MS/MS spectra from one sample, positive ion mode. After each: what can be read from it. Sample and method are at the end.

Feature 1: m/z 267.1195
strong (>30%): 267.1198 [C12H20NaO5+ precursor]
medium (5-30%): 105.0694 [C8H9+] 109.0644 [C7H9O+] 119.0851 [C9H11+] 133.1004 [C10H13+] 147.0798 [C10H11O+] 147.1162 [C11H15+] 161.0956 [C11H13O+] 175.0746 [C11H11O2+ (CH9NaO3 lost)] 175.1109 [C12H15O+ (H5NaO4 lost)] 189.0904 [C12H13O2+ (H7NaO3 lost)] 189.1266 193.0852 [C11H13O3+ (CH7NaO2 lost)] 207.1000 [C12H15O3+ (H5NaO2 lost)] 217.1216 235.0949 235.1312 249.1471
Best ion formula, uncertain: C12H20NaO5+. Estimated probability 0.67. RT 8.1 min.

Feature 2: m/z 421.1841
strong (>30%): 227.1056 [C15H15O2+] 241.0847 [C15H13O3+] 241.1208 [C16H17O2+] 269.1162 [C17H17O3+] 283.0956 283.1322 [C18H19O3+] 287.1264 [C17H19O4+] 297.1469 [C19H21O3+] 301.1432 [C18H21O4+] 315.1215 [C18H19O5+] 329.1377 [C19H21O5+ (C3H8O3 lost)] 343.1527 [C20H23O5+ (C2H6O3 lost)] 361.1224 361.1668 371.1490 389.1637 403.1762 421.1865 [C22H29O8+ precursor]
C22H29O8+; most likely C22H28O8 as [M+H]+. No structure assigned. Estimated probability 0.88. RT 7.4 min.

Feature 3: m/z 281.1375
strong (>30%): 119.0851 [C9H11+] 133.1007 [C10H13+] 147.0799 [C10H11O+] 161.0590 [C10H9O2+] 161.0954 [C11H13O+] 175.0747 [C11H11O2+] 175.1109 [C12H15O+] 189.0899 [C12H13O2+ (C3H8O3 lost)] 193.0851 [C11H13O3+ (C4H8O2 lost)] 203.1059 [C13H15O2+ (C2H6O3 lost)] 207.1000 [C12H15O3+ (C3H6O2 lost)] 221.0791 [C12H13O4+ (C3H8O lost)] 221.1151 235.1308 249.1105 [C14H17O4+ (CH4O lost)] 249.1952 263.1269 [C15H19O4+ (H2O lost)] 281.1373 [C15H21O5+ precursor]
Ion formula C15H21O5+; adduct and structure open. Estimated probability 1.00. RT 7.3 min.

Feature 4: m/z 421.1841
strong (>30%): 421.1820 [C22H29O8+ precursor]
medium (5-30%): 173.0952 [C12H13O+] 227.1055 [C15H15O2+] 241.1220 [C16H17O2+] 255.1005 [C16H15O3+] 269.1163 [C17H17O3+] 283.1317 [C18H19O3+] 297.1476 [C19H21O3+] 301.1423 [C18H21O4+] 311.1259 [C19H19O4+] 315.1579 [C19H23O4+] 325.1423 [C20H21O4+ (C2H8O4 lost)] 329.1372 [C19H21O5+ (C3H8O3 lost)] 343.1525 [C20H23O5+ (C2H6O3 lost)] 347.1472 [C19H23O6+ (C3H6O2 lost)] 361.1610 371.1451 389.1583 [C21H25O7+ (CH4O lost)]
C22H29O8+; most likely C22H28O8 as [M+H]+. No structure assigned. Estimated probability 0.87. RT 8.5 min.

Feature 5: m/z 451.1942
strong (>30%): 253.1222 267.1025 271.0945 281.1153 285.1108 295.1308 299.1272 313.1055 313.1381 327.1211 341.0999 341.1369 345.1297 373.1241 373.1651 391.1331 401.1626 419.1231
Best ion formula, uncertain: C23H31O9+. This scan alone may not settle the call. RT 7.4 min.

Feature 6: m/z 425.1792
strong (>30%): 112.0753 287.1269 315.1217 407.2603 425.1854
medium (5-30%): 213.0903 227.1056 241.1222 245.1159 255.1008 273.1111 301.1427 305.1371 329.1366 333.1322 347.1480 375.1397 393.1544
Mass differences fit C6H12O6 to 245.1159. Fragments with one fitting formula: 112.0753 C6H10NO+. Formula: undetermined. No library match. RT 8.0 min.

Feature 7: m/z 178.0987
strong (>30%): 55.0544 [C4H7+] 83.0851 [C6H11+ (C2H6ClNO lost)] 97.1008 [C7H13+ (CH4ClNO lost)] 105.0331 125.0956 178.0983 [C8H17ClNO+ precursor]
medium (5-30%): 55.0180 [C3H3O+] 57.0700 [C4H9+] 69.0334 [C4H5O+] 69.0697 [C5H9+] 81.0696 [C6H9+ (C2H8ClNO lost)] 86.0597 [C4H8NO+ (C4H9Cl lost)] 100.0753 [C5H10NO+ (C3H7Cl lost)] 100.1116 [C6H14N+ (C2H3ClO lost)] 107.0851 142.1221 [C8H16NO+ (HCl lost)]
weak (<5%): 72.0441 [C3H6NO+] 79.0539 [C6H7+ (C2H10ClNO lost)]
C8H17ClNO+; most likely C8H16ClNO as [M+H]+. No structure assigned. Estimated probability 0.87. RT 7.5 min.
Candidates for C8H16ClNO [M+H]+, with the chance of each: 8-chlorooctanamide, NC(=O)CCCCCCCCl 0.34 | 3-chlorooctanamide, CCCCCC(Cl)CC(N)=O 0.06 | something else 0.60

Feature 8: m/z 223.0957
strong (>30%): 149.0227 [C8H5O3+ (C4H10O lost)]
medium (5-30%): 81.0695 [C6H9+] 93.0694 [C7H9+] 95.0851 [C7H11+] 107.0851 [C8H11+] 109.1008 [C8H13+] 121.0643 [C8H9O+] 121.1007 [C9H13+] 125.0956 [C8H13O+ (C4H2O3 lost)] 135.0799 [C9H11O+ (C3H4O3 lost)] 135.1161 [C10H15+ (C2O4 lost)] 145.1006 [C11H13+ (CH2O4 lost)] 147.1161 149.0954 [C10H13O+ (C2H2O3 lost)] 163.0746 [C10H11O2+ (C2H4O2 lost)] 163.1110 191.1058 205.1214
[M+H]+ of C12H14O4; a weak lead is Diethyl phthalate, CCOC(=O)c1ccccc1C(=O)OCC or something close to it. Estimated probability 0.58. RT 8.6 min.
Candidates for C12H14O4 [M+H]+, with the chance of each: Diethyl phthalate, CCOC(=O)c1ccccc1C(=O)OCC 0.23 | something else 0.77

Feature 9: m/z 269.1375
strong (>30%): 121.0644 [C8H9O+] 163.0747 [C10H11O2+] 177.0903 [C11H13O2+ (C3H8O3 lost)] 195.1007 [C11H15O3+ (C3H6O2 lost)] 205.0852 [C12H13O3+ (C2H8O2 lost)] 237.1110 [C13H17O4+ (CH4O lost)] 269.1358 [C14H21O5+ precursor]
medium (5-30%): 121.1006 [C9H13+] 135.0799 [C9H11O+] 149.0592 [C9H9O2+] 149.0955 [C10H13O+] 153.0904 [C9H13O2+] 177.0544 191.1058 [C12H15O2+ (C2H6O3 lost)] 193.0853 [C11H13O3+ (C3H8O2 lost)] 209.0551 209.1164 [C12H17O3+ (C2H4O2 lost)] 219.1008 [C13H15O3+ (CH6O2 lost)]
C14H21O5+; most likely C14H20O5 as [M+H]+. No structure assigned. Estimated probability 0.89. RT 7.4 min.

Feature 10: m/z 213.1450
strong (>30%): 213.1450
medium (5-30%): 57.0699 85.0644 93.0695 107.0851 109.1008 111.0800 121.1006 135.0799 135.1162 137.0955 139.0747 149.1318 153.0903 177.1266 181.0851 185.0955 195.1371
Fragments with one fitting formula: 139.0747 C8H11O2+, 137.0955 C9H13O+, 57.0699 C4H9+. Formula: undetermined. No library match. RT 7.5 min.

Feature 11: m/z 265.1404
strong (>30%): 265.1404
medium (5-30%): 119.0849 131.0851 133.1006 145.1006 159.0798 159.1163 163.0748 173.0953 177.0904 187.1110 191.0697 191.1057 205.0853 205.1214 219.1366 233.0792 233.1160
Formula: undetermined. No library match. RT 8.1 min.

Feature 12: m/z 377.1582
strong (>30%): 257.1161 [C16H17O3+] 271.1315 [C17H19O3+] 285.1111 [C17H17O4+ (C3H8O3 lost)] 299.1260 [C18H19O4+ (C2H6O3 lost)] 317.1371 [C18H21O5+ (C2H4O2 lost)] 345.1325 [C19H21O6+ (CH4O lost)] 359.1467 [C20H23O6+ (H2O lost)] 377.1569 [C20H25O7+ precursor]
medium (5-30%): 197.0954 [C14H13O+] 211.1112 [C15H15O+] 225.0902 [C15H13O2+] 229.1213 [C15H17O2+] 239.1055 [C16H15O2+] 243.1003 [C15H15O3+] 243.1368 [C16H19O2+] 253.1210 [C17H17O2+] 303.1214 [C17H19O5+ (C3H6O2 lost)] 331.1516
C20H25O7+; most likely C20H24O7 as [M+H]+. No structure assigned. Estimated probability 0.74. RT 7.5 min.

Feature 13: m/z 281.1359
strong (>30%): 281.1349 [C13H22NaO5+ precursor]
medium (5-30%): 107.0852 [C8H11+] 119.0851 [C9H11+] 133.1007 [C10H13+] 137.0955 [C9H13O+] 147.0799 [C10H11O+] 161.0955 [C11H13O+] 175.0748 [C11H11O2+] 175.1111 [C12H15O+] 189.0903 [C12H13O2+ (CH9NaO3 lost)] 203.1062 [C13H15O2+ (H7NaO3 lost)] 207.1003 [C12H15O3+ (CH7NaO2 lost)] 221.0793 221.1149 [C11H18NaO3+ (C2H4O2 lost)] 249.1108
weak (<5%): 193.0852 [C11H13O3+ (C2H9NaO2 lost)] 231.1008 235.1308
Best ion formula, uncertain: C13H22NaO5+. This ion alone may not settle the call. Estimated probability 0.89. RT 7.8 min.

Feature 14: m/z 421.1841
strong (>30%): 241.1214 [C16H17O2+] 283.1318 [C18H19O3+] 301.1420 [C18H21O4+] 311.1266 [C19H19O4+] 329.1376 [C19H21O5+ (C3H8O3 lost)] 343.1521 [C20H23O5+ (C2H6O3 lost)] 371.1467 [C21H23O6+ (CH6O2 lost)] 389.1630 421.1848 [C22H29O8+ precursor]
medium (5-30%): 227.1051 [C15H15O2+] 255.1002 [C16H15O3+] 255.1368 [C17H19O2+] 269.1163 [C17H17O3+] 287.1261 [C17H19O4+] 297.1110 297.1472 [C19H21O3+] 325.1423 [C20H21O4+ (C2H8O4 lost)] 361.1234
C22H29O8+; most likely C22H28O8 as [M+H]+. No structure assigned. Estimated probability 0.85. RT 7.8 min.

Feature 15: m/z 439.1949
strong (>30%): 213.0908 [C14H13O2+] 227.1071 231.0998 [C14H15O3+] 241.1212 [C16H17O2+] 245.1158 [C15H17O3+] 259.0951 [C15H15O4+] 269.1167 273.1115 [C16H17O4+] 283.1318 287.1273 [C17H19O4+] 301.1424 [C18H21O4+] 315.1211 329.1373 [C19H21O5+] 343.1529 [C20H23O5+ (C2H8O4 lost)] 347.1484 [C19H23O6+ (C3H8O3 lost)] 361.1620 389.1597 407.1775
C22H31O9+; most likely C22H30O9 as [M+H]+. No structure assigned. Estimated probability 0.74. RT 8.2 min.

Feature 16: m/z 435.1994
strong (>30%): 108.0804 153.0403 283.1318 [C18H19O3+] 297.1476 [C19H21O3+] 325.1421 [C20H21O4+] 343.1530 [C20H23O5+ (C3H8O3 lost)] 357.1682 [C21H25O5+ (C2H6O3 lost)] 435.2021 [C23H31O8+ precursor]
medium (5-30%): 107.0852 [C8H11+] 152.0558 255.1375 [C17H19O2+] 269.1163 [C17H17O3+] 297.1112 315.1575 [C19H23O4+] 329.1740 [C20H25O4+] 375.1387 375.1833 403.1726 [C22H27O7+ (CH4O lost)]
C23H31O8+; most likely C23H30O8 as [M+H]+. No structure assigned. This scan alone may not settle the call. Estimated probability 0.77. RT 8.7 min.

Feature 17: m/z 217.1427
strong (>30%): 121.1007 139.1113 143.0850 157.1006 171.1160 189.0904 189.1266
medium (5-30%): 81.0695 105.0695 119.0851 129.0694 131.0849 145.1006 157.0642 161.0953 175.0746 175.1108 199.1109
C11H21O4+; most likely C11H20O4 as [M+H]+. No structure assigned. RT 8.6 min.

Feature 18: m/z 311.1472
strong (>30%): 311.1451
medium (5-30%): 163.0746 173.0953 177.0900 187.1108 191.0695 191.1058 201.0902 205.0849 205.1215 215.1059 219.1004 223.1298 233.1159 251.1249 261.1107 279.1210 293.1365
Mass differences fit H2O to 293.1365, CH4O to 279.1210, C2H4O2 to 251.1249. Formula: undetermined. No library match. RT 8.0 min.

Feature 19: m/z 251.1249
strong (>30%): 251.1248 [C12H20NaO4+ precursor]
medium (5-30%): 107.0852 [C8H11+] 109.0645 [C7H9O+] 119.0852 [C9H11+] 121.1008 [C9H13+] 131.0851 [C10H11+] 135.0799 [C9H11O+] 145.1007 [C11H13+] 149.0956 [C10H13O+] 163.0748 [C10H11O2+ (C2H9NaO2 lost)] 163.1111 [C11H15O+ (CH5NaO3 lost)] 167.0697 [C9H11O3+ (C3H9NaO lost)] 173.0956 [C12H13O+ (H7NaO3 lost)] 177.0904 [C11H13O2+ (CH7NaO2 lost)] 191.0697 191.1060 [C12H15O2+ (H5NaO2 lost)] 205.1214 219.1006
C12H20NaO4+; most likely C12H20O4 as [M+Na]+. No structure assigned. Estimated probability 0.88. RT 8.7 min.

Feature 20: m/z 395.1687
strong (>30%): 187.1109 [C13H15O+] 203.1059 [C13H15O2+] 215.1062 [C14H15O2+] 229.0846 [C14H13O3+] 229.1207 [C15H17O2+] 243.1005 [C15H15O3+] 257.1156 [C16H17O3+] 271.1307 275.1266 [C16H19O4+] 285.1115 [C17H17O4+] 289.1425 [C17H21O4+] 299.1264 [C18H19O4+ (C2H8O4 lost)] 303.1234 317.1370 [C18H21O5+ (C2H6O3 lost)] 345.1319 [C19H21O6+ (CH6O2 lost)] 363.1483 377.1596 395.1678 [C20H27O8+ precursor]
C20H27O8+; most likely C20H26O8 as [M+H]+. No structure assigned. Estimated probability 0.97. RT 7.3 min.

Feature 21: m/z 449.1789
strong (>30%): 449.1765 [C23H29O9+ precursor]
medium (5-30%): 227.1047 251.1068 269.1164 [C17H17O3+] 283.1317 [C18H19O3+] 297.1111 [C18H17O4+] 311.1264 [C19H19O4+] 325.1418 [C20H21O4+] 329.1366 [C19H21O5+] 339.1210 [C20H19O5+] 343.1533 [C20H23O5+] 353.1367 [C21H21O5+ (C2H8O4 lost)] 371.1472 [C21H23O6+ (C2H6O3 lost)] 389.1190 389.1612 399.1403 417.1572 431.1678 [C23H27O8+ (H2O lost)]
Best ion formula, uncertain: C23H29O9+. Estimated probability 0.88. RT 7.4 min.

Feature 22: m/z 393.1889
strong (>30%): 315.1576 [C19H23O4+ (C2H6O3 lost)] 393.1880 [C21H29O7+ precursor]
medium (5-30%): 173.0955 [C12H13O+] 213.0907 [C14H13O2+] 227.1064 [C15H15O2+] 241.1213 [C16H17O2+] 245.1169 [C15H17O3+] 255.1005 255.1375 [C17H19O2+] 259.1317 [C16H19O3+] 273.1112 [C16H17O4+] 273.1475 [C17H21O3+] 283.1320 [C18H19O3+] 287.1628 [C18H23O3+] 301.1423 [C18H21O4+ (C3H8O3 lost)] 333.1365 333.1637 361.1627 [C20H25O6+ (CH4O lost)]
C21H29O7+; most likely C21H28O7 as [M+H]+. No structure assigned. Estimated probability 0.87. RT 8.6 min.

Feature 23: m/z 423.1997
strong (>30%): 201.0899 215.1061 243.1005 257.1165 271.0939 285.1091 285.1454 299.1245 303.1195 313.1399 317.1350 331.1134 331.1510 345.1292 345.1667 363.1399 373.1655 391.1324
Ion formula C22H31O8+; adduct and structure open. This scan alone may not settle the call. RT 8.2 min.

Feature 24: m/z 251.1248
strong (>30%): 251.1247 [C12H20NaO4+ precursor]
medium (5-30%): 107.0851 [C8H11+] 119.0850 [C9H11+] 121.1007 [C9H13+] 131.0850 [C10H11+] 135.0797 [C9H11O+] 145.1006 [C11H13+] 149.0955 [C10H13O+] 163.0746 [C10H11O2+ (C2H9NaO2 lost)] 163.1111 [C11H15O+ (CH5NaO3 lost)] 173.0954 [C12H13O+ (H7NaO3 lost)] 177.0902 [C11H13O2+ (CH7NaO2 lost)] 191.0688 191.1057 [C12H15O2+ (H5NaO2 lost)] 205.1214 219.0765 219.1009 233.1159
Best ion formula, uncertain: C12H20NaO4+. Estimated probability 0.58. RT 7.4 min.

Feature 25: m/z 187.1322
strong (>30%): 109.1007 [C8H13+ (C2H6O3 lost)]
medium (5-30%): 67.0541 [C5H7+]
weak (<5%): 57.0336 [C3H5O+] 131.0850 137.0956 [C9H13O+ (CH6O2 lost)] 159.0798 159.1161
C10H19O3+; most likely C10H18O3 as [M+H]+. No structure assigned. Estimated probability 0.90. RT 8.4 min.

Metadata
Source given for the study: environmental samples
Study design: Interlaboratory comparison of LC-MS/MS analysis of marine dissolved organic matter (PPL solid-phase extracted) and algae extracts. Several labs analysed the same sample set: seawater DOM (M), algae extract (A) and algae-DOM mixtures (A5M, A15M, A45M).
Method: laboratory 16
Extract: PPL solid-phase extraction
Material: algae extract 45% in marine DOM
Dataset: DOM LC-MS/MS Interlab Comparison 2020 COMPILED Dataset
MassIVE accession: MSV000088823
